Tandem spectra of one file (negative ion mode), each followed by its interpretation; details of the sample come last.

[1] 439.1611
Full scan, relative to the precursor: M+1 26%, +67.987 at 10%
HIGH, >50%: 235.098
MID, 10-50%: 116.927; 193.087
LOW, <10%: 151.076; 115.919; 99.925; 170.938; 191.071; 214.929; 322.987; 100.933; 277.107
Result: Ion C21H27O10-, likely [M-H]- of C21H28O10; structure open. (p = 0.87). RT 6.1 min. Energy setting: 30.
Peak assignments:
- 235.098: C13H15O4-
- 193.087: C11H13O3-
- 151.076: C9H11O2-

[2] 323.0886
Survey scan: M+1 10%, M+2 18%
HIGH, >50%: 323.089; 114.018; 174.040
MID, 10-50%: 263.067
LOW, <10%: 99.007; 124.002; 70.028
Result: Candidate ion formulas, none certain: C14H15N2O7-, score 0.57. Top candidate: [M-H]- of C14H16N2O7. If C14H15N2O7-: fragments: 263.067 C12H11N2O5-, 174.040 C6H8NO5-, 114.018 C4H4NO3-. Mass differences fit C2H4O2 to 263.067. RT 6.1 min. Energy setting: 30.

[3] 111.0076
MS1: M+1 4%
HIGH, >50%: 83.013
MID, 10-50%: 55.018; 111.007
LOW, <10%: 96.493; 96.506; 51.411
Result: Ion C5H3O3-, likely [M-H]- of C5H4O3; structure open. This scan alone may not settle the call. (p = 0.71). RT 6.1 min. Energy setting: 30.
Peak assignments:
- 111.007: C5H3O3- (precursor)
- 83.013: C4H3O2- (CO lost)
- 55.018: C3H3O- (C2O2 lost)
Possible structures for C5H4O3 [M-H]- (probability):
- 3-hydroxy-2H-pyran-2-one, O=c1occcc1O 26%
- 3-Hydroxy-4H-pyran-4-one, O=c1ccocc1O 3%
- something else 71%

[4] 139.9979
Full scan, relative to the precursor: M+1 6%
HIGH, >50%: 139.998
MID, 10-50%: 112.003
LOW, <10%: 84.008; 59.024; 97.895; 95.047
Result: Ion C5H2NO4-, likely [M-H]- of C5H3NO4; structure open. (p = 0.88). RT 6.1 min. Energy setting: 30.
Peak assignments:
- 139.998: C5H2NO4- (precursor)
- 112.003: C4H2NO3- (CO lost)
- 84.008: C3H2NO2- (C2O2 lost)
Possible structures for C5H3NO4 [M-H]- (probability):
- (2,5-dioxopyrrol-3-yl) formate, O=COC1=CC(=O)NC1=O 6%
- oxazepine-3,4,5-trione, O=c1cco[nH]c(=O)c1=O 3%
- 5-hydroxy-3H-furo[2,3-d][1,3]oxazol-2-one, O=c1[nH]c2oc(O)cc2o1 3%
- something else 88%

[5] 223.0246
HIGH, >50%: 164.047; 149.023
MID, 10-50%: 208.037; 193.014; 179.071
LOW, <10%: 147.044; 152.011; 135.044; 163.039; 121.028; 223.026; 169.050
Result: Ion C10H7O6-, likely [M-H]- of C10H8O6; structure open. Some main peaks are unassigned, so the spectrum may be mixed. The spectrum may be mixed. RT 6.1 min. Energy setting: 30.

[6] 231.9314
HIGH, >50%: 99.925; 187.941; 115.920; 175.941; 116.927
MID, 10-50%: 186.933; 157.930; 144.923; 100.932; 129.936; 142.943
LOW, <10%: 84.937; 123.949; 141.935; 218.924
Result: Likely inorganic or metal-containing ion. (p = 0.80). RT 6.1 min. Energy setting: 30.

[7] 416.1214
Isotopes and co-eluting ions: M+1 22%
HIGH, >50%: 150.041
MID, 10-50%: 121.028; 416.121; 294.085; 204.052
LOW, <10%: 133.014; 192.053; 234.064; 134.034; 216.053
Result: Ion C18H18N5O7-, likely [M-H]- of C18H19N5O7; structure open. Likely class: Purine nucleosides. (p = 0.86). RT 6.1 min. Energy setting: 30.
Peak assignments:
- 416.121: C18H18N5O7- (precursor)
- 294.085: C16H12N3O3- (C2H6N2O4 lost)
- 150.041: C5H4N5O-
- 121.028: C7H5O2-

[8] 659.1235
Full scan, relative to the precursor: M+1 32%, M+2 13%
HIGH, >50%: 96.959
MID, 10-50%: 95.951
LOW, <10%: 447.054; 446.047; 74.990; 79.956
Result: Likely inorganic or metal-containing ion. (p = 0.80). RT 6.1 min. Energy setting: 30.

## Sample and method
Organism: Arabidopsis thaliana
MS platform: Thermo Q Exactive HF hybrid Orbitrap
Sample: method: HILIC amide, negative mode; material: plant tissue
Title: Arabidopsis Nit1 knockout metabolomics
Repository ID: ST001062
